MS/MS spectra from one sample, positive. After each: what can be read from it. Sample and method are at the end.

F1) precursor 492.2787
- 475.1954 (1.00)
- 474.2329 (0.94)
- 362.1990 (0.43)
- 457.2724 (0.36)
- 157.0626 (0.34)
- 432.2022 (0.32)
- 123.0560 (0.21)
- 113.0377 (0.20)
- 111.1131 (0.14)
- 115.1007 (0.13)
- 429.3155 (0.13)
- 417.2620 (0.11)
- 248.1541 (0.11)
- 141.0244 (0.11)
Ion formula C23H42NO10+; adduct and structure open. A better scan would help confirm this. tR 2.0 min.

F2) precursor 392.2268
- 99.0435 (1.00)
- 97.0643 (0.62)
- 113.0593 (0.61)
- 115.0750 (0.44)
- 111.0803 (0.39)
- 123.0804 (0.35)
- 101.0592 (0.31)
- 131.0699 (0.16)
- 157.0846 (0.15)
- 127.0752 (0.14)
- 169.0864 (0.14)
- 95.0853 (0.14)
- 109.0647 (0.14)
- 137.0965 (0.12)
Best ion formula, uncertain: C18H34NO8+. Estimated probability 0.64. tR 2.0 min.
Peak assignments: 95.0853: C7H11+; 97.0643: C6H9O+; 99.0435: C5H7O2+; 101.0592: C5H9O2+; 109.0647: C7H9O+; 111.0803: C7H11O+; 113.0593: C6H9O2+; 115.0750: C6H11O2+; 123.0804: C8H11O+; 127.0752: C7H11O2+; 131.0699: C6H11O3+; 137.0965: C9H13O+; 157.0846: C8H13O3+; 169.0864: C9H13O3+

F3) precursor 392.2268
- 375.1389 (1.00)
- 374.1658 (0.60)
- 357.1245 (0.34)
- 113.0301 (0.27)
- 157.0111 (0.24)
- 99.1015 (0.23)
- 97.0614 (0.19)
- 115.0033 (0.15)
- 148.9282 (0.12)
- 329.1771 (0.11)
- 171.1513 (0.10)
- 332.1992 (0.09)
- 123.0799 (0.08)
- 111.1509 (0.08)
Fragments with one fitting formula: 123.0799 C8H11O+. No formula scored well. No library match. tR 2.0 min.

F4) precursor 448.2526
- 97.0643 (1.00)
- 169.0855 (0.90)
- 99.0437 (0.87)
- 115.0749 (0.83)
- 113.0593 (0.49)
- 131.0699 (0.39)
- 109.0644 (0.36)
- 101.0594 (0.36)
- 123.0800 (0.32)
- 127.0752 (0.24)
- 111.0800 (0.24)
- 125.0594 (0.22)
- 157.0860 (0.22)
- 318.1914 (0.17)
Best ion formula, uncertain: C21H38NO9+. Estimated probability 0.59. tR 2.0 min.
Peak assignments: 97.0643: C6H9O+; 99.0437: C5H7O2+; 101.0594: C5H9O2+; 109.0644: C7H9O+; 111.0800: C7H11O+; 113.0593: C6H9O2+; 115.0749: C6H11O2+; 123.0800: C8H11O+; 125.0594: C7H9O2+; 127.0752: C7H11O2+; 131.0699: C6H11O3+; 157.0860: C8H13O3+; 169.0855: C9H13O3+; 318.1914: C15H28NO6+

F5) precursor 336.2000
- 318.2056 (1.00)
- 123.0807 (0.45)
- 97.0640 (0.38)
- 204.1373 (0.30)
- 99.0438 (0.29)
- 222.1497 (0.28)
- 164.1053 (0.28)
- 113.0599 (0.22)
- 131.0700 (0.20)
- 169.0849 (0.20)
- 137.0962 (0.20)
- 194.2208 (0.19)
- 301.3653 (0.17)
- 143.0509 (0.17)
Best ion formula, uncertain: C15H30NO7+. This ion alone may not settle the call. tR 2.0 min.

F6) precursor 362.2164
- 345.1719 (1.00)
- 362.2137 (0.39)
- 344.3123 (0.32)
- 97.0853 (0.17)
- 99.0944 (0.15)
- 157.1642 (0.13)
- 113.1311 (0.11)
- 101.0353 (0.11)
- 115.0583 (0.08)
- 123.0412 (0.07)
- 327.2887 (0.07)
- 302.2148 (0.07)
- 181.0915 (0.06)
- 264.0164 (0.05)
Ion formula C17H32NO7+; adduct and structure open. A better scan would help confirm this. Some main peaks are unassigned, so the spectrum may be mixed. tR 2.1 min.

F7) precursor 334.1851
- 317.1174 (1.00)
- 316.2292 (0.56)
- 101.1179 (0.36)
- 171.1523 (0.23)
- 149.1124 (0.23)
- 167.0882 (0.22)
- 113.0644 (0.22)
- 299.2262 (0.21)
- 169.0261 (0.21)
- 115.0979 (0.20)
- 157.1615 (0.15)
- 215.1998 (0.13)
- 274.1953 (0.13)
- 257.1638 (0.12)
Ion formula C15H28NO7+; adduct and structure open. A better scan would help confirm this. Some main peaks are unassigned, so the spectrum may be mixed. tR 2.1 min.

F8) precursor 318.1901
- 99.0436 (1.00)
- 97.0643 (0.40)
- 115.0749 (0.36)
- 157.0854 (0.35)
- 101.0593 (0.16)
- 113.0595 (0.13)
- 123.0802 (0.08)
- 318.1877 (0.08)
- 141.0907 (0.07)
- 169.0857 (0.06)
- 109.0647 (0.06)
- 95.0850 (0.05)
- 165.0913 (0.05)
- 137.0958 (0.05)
Likely formula C15H24O6 ([M+NH4]+, ion C15H28NO6+). Estimated probability 0.87. tR 2.1 min.
Peak assignments: 95.0850: C7H11+; 97.0643: C6H9O+; 99.0436: C5H7O2+; 101.0593: C5H9O2+; 109.0647: C7H9O+; 113.0595: C6H9O2+; 115.0749: C6H11O2+; 123.0802: C8H11O+; 137.0958: C9H13O+; 141.0907: C8H13O2+; 157.0854: C8H13O3+; 165.0913: C10H13O2+; 169.0857: C9H13O3+; 318.1877: C15H28NO6+ (precursor)
Possible structures for C15H24O6 [M+NH4]+ (probability): 11% CC=COC1C(C2COC(C)(C)O2)OC2OC(C)(C)OC21; 89% something else

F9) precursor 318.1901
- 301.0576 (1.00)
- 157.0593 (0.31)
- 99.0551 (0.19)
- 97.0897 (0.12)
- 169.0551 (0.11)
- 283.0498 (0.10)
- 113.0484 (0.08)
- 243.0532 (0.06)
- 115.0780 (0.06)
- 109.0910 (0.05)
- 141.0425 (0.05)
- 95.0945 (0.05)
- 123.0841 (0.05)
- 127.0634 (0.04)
Ion formula C15H28NO6+; adduct and structure open. A better scan would help confirm this. Some main peaks are unassigned, so the spectrum may be mixed. tR 2.2 min.

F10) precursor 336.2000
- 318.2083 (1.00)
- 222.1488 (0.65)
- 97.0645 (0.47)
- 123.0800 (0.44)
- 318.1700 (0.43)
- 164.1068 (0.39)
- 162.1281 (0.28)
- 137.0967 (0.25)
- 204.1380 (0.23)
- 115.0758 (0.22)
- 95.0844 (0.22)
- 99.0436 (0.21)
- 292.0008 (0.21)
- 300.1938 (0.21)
Best ion formula, uncertain: C15H30NO7+. This ion alone may not settle the call. Estimated probability 0.75. tR 2.2 min.
Peak assignments: 95.0844: C7H11+; 97.0645: C6H9O+; 99.0436: C5H7O2+; 115.0758: C6H11O2+; 123.0800: C8H11O+; 137.0967: C9H13O+; 162.1281: C11H16N+; 164.1068: C10H14NO+; 204.1380: C13H18NO+; 222.1488: C13H20NO2+

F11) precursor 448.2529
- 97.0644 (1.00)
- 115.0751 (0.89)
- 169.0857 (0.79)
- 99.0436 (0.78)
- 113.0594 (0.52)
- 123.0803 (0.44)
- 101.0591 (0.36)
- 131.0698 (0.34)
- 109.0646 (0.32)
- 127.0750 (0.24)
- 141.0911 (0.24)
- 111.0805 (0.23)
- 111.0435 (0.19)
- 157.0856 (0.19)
Best ion formula, uncertain: C21H38NO9+. Estimated probability 0.59. tR 2.2 min.
Peak assignments: 97.0644: C6H9O+; 99.0436: C5H7O2+; 101.0591: C5H9O2+; 109.0646: C7H9O+; 111.0435: C6H7O2+; 111.0805: C7H11O+; 113.0594: C6H9O2+; 115.0751: C6H11O2+; 123.0803: C8H11O+; 127.0750: C7H11O2+; 131.0698: C6H11O3+; 141.0911: C8H13O2+; 157.0856: C8H13O3+; 169.0857: C9H13O3+

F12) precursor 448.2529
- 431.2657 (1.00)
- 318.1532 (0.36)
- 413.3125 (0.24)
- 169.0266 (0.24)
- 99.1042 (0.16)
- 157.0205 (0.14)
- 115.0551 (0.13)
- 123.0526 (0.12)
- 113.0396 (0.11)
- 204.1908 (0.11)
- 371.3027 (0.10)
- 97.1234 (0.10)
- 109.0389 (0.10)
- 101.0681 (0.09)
Fragments with one fitting formula: 109.0389 C5H5N2O+. No formula scored well. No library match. tR 2.2 min.

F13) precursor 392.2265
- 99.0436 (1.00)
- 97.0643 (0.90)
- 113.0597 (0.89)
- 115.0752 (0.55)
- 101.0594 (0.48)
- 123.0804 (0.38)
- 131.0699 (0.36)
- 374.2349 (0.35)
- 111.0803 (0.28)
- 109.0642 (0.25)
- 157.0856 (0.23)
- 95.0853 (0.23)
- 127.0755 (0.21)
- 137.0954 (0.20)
Best ion formula, uncertain: C18H34NO8+. Estimated probability 0.64. tR 2.2 min.
Peak assignments: 95.0853: C7H11+; 97.0643: C6H9O+; 99.0436: C5H7O2+; 101.0594: C5H9O2+; 109.0642: C7H9O+; 111.0803: C7H11O+; 113.0597: C6H9O2+; 115.0752: C6H11O2+; 123.0804: C8H11O+; 127.0755: C7H11O2+; 131.0699: C6H11O3+; 137.0954: C9H13O+; 157.0856: C8H13O3+

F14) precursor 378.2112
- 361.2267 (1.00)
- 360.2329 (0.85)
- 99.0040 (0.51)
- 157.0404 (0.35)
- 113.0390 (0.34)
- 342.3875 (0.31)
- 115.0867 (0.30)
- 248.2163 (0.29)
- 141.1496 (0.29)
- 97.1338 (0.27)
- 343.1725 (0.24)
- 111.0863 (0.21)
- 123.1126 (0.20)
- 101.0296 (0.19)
Fragments with one fitting formula: 115.0867 C5H11N2O+, 113.0390 C9H5+. No formula scored well. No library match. tR 2.3 min.

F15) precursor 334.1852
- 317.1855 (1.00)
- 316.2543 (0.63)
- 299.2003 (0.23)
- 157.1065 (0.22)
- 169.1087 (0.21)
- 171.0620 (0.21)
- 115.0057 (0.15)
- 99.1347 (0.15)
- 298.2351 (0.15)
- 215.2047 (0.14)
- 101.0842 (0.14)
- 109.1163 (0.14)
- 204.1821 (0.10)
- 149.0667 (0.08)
Ion formula C15H28NO7+; adduct and structure open. A better scan would help confirm this. tR 2.3 min.

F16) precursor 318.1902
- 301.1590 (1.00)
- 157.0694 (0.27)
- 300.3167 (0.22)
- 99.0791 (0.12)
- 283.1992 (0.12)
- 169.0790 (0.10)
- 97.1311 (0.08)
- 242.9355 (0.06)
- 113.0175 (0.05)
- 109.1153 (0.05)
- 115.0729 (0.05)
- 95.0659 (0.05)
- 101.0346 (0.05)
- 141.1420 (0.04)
Ion formula C15H28NO6+; adduct and structure open. A better scan would help confirm this. tR 2.3 min.

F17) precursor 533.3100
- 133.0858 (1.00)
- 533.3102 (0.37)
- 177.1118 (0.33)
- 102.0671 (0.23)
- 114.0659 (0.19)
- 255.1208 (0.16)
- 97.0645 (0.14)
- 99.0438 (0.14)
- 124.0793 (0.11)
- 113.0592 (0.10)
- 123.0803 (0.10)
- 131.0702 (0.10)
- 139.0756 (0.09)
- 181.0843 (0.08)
Fragments with one fitting formula: 139.0756 C8H11O2+, 133.0858 C6H13O3+, 131.0702 C6H11O3+, 123.0803 C8H11O+, 114.0659 C4H8N3O+, 113.0592 C6H9O2+, 99.0438 C5H7O2+, 97.0645 C6H9O+. No formula scored well. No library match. tR 2.3 min.

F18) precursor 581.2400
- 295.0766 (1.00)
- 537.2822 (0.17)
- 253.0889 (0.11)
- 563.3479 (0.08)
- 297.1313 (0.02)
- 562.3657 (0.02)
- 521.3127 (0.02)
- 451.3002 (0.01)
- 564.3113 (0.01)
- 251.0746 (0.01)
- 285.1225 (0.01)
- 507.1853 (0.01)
Best ion formula, uncertain: C33H33N4O6+. A better scan would help confirm this. tR 2.4 min.

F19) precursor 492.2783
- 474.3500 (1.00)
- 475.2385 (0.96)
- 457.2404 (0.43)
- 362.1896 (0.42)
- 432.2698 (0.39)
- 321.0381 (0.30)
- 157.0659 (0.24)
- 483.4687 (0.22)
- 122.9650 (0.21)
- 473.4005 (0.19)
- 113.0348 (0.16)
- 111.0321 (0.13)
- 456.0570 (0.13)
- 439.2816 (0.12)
Ion formula C23H42NO10+; adduct and structure open. A better scan would help confirm this. tR 2.4 min.

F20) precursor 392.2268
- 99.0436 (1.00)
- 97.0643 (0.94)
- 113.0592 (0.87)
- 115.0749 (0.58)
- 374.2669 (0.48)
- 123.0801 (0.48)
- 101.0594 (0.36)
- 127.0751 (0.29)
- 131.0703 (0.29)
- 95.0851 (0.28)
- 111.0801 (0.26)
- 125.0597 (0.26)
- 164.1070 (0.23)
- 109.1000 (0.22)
Best ion formula, uncertain: C18H34NO8+. Estimated probability 0.64. tR 2.4 min.
Peak assignments: 95.0851: C7H11+; 97.0643: C6H9O+; 99.0436: C5H7O2+; 101.0594: C5H9O2+; 109.1000: C8H13+; 111.0801: C7H11O+; 113.0592: C6H9O2+; 115.0749: C6H11O2+; 123.0801: C8H11O+; 125.0597: C7H9O2+; 127.0751: C7H11O2+; 131.0703: C6H11O3+; 164.1070: C10H14NO+

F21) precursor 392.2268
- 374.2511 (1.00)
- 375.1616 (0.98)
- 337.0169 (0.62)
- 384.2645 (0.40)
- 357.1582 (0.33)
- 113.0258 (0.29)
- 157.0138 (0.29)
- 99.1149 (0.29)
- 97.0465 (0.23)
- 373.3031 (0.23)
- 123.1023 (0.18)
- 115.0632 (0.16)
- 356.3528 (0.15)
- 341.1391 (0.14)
Best ion formula, uncertain: C18H34NO8+. A better scan would help confirm this. tR 2.4 min.

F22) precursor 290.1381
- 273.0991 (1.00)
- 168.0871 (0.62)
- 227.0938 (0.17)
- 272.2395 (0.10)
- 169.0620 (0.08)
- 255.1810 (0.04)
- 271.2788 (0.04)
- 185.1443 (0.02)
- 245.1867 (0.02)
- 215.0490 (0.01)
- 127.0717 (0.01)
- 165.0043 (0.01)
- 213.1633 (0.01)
Best ion formula, uncertain: C16H20NO4+. A better scan would help confirm this. tR 2.4 min.

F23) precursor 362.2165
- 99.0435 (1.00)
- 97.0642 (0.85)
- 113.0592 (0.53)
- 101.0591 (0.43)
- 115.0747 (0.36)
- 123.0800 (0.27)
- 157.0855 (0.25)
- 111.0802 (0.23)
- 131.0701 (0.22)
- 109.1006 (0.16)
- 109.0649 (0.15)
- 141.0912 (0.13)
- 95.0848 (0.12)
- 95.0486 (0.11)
Likely formula C17H28O7 ([M+NH4]+, ion C17H32NO7+). Estimated probability 0.78. tR 2.4 min.
Peak assignments: 95.0486: C6H7O+; 95.0848: C7H11+; 97.0642: C6H9O+; 99.0435: C5H7O2+; 101.0591: C5H9O2+; 109.0649: C7H9O+; 109.1006: C8H13+; 111.0802: C7H11O+; 113.0592: C6H9O2+; 115.0747: C6H11O2+; 123.0800: C8H11O+; 131.0701: C6H11O3+; 141.0912: C8H13O2+; 157.0855: C8H13O3+

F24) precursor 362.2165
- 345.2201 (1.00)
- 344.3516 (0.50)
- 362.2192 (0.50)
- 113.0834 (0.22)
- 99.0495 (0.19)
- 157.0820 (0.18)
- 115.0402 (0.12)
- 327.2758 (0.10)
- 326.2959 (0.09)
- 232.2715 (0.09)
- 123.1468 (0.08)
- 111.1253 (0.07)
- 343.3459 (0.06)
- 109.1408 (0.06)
Ion formula C17H32NO7+; adduct and structure open. A better scan would help confirm this. Some main peaks are unassigned, so the spectrum may be mixed. tR 2.4 min.

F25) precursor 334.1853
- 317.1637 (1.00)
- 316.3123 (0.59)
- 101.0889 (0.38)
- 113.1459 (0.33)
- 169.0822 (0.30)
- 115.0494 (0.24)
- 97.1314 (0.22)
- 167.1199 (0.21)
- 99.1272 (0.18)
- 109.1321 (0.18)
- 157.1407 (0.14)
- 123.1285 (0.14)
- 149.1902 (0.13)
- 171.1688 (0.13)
Ion formula C15H28NO7+; adduct and structure open. A better scan would help confirm this. Some main peaks are unassigned, so the spectrum may be mixed. tR 2.5 min.

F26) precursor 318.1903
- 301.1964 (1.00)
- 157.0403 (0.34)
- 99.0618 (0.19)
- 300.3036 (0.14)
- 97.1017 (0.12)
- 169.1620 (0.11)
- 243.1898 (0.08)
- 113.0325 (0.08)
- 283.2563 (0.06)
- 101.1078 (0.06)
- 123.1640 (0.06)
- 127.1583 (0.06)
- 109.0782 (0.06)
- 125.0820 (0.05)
Ion formula C15H28NO6+; adduct and structure open. A better scan would help confirm this. Some main peaks are unassigned, so the spectrum may be mixed. tR 2.5 min.

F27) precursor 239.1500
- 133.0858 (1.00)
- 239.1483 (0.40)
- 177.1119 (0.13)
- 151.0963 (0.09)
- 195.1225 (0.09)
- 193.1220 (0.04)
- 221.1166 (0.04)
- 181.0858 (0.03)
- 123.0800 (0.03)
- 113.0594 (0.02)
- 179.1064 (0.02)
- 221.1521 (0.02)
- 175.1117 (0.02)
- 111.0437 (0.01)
Fragments with one fitting formula: 151.0963 C6H15O4+, 133.0858 C6H13O3+. No formula scored well. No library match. tR 2.5 min.

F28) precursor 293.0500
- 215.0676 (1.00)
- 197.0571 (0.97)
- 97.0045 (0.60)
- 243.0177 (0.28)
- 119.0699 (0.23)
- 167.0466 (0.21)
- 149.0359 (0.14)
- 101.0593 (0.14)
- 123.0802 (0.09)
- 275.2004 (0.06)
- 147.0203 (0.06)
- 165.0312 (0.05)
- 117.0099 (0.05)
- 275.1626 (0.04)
Fragments with one fitting formula: 119.0699 C5H11O3+, 101.0593 C5H9O2+. No formula scored well. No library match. tR 2.5 min.

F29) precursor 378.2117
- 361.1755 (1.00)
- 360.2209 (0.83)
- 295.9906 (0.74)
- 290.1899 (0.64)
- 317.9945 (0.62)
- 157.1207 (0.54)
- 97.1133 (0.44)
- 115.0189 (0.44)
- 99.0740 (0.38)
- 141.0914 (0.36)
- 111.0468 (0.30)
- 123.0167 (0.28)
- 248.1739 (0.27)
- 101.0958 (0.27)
Fragments with one fitting formula: 141.0914 C8H13O2+, 101.0958 C6H13O+. No formula scored well. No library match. tR 2.6 min.

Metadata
Acquired on: LTQ Velos ETD
Sample: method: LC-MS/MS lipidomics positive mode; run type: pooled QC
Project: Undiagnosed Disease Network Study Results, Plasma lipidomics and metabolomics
